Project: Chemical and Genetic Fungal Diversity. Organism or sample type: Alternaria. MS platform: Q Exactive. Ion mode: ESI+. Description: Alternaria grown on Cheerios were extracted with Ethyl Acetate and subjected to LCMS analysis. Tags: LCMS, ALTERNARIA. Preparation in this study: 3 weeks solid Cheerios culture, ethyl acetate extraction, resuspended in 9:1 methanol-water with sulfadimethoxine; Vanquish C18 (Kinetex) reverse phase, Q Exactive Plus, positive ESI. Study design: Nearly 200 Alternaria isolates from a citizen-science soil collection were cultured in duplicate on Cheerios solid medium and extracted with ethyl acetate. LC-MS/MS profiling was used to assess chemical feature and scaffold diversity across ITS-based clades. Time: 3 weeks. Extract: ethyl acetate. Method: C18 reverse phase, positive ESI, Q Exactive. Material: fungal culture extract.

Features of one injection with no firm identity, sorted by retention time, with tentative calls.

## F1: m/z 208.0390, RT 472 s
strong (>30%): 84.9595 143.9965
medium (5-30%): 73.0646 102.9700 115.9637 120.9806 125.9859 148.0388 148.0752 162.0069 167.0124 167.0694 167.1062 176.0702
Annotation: Likely calcium adduct ion: CaC7H10N3O2+. This scan alone may not settle the call. Confidence 0.79.

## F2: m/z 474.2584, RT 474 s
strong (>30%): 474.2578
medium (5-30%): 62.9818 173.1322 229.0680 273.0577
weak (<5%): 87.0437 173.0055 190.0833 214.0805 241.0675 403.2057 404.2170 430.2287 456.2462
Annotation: Tentative composition C21H42NNaO7P+. The call may need more than this one scan.

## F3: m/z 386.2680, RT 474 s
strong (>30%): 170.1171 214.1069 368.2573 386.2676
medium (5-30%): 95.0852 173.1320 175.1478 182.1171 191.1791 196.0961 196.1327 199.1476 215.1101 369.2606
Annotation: C24H36NO3+; most likely C24H35NO3 as [M+H]+. No structure assigned. Confidence 0.92.
Peaks:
  95.0852 = C7H11+
  170.1171 = C9H16NO2+
  173.1320 = C13H17+
  175.1478 = C13H19+
  182.1171 = C10H16NO2+
  191.1791 = C14H23+
  196.0961 = C10H14NO3+
  196.1327 = C11H18NO2+
  199.1476 = C15H19+
  368.2573 = C24H34NO2+
  386.2676 = C24H36NO3+ (precursor)

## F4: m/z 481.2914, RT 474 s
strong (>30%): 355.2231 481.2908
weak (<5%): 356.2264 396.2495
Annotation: C28H42NaO5+; most likely C28H42O5 as [M+Na]+. No structure assigned. Likely class: Prenol lipids. Confidence 0.84.
Ranked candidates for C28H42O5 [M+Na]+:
  Chaxine B, CC(C)C(C)C=CC(C)C1CCC2C(=CC(=O)OC3(C)CCC(O)CC3=O)C(=O)CCC21C (30%)
  CC(C)C(C)C=CC(C)C1CCC2C(=CC(=O)OC3CCC(C)(O)C(=O)C3)C(=O)CCC21C (5%)
  not listed (65%)
Peaks:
  355.2231 = C21H32NaO3+
  481.2908 = C28H42NaO5+ (precursor)

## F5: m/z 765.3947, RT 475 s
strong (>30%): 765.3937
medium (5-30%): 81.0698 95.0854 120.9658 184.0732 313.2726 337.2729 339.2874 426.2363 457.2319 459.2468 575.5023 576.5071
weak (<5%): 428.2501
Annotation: Small ions: 95.0854 C7H11+, 81.0698 C6H9+.

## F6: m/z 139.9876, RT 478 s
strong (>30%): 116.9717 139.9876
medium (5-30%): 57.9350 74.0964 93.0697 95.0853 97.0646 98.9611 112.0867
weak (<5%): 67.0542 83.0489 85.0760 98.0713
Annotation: Not annotated.

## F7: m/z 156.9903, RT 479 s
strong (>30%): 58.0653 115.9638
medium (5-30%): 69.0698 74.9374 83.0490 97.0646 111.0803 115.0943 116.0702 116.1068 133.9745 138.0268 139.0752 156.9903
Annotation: No confident match or formula.

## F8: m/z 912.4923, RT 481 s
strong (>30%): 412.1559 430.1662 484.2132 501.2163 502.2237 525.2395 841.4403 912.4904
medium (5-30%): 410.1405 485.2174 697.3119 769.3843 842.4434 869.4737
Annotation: Unknown.
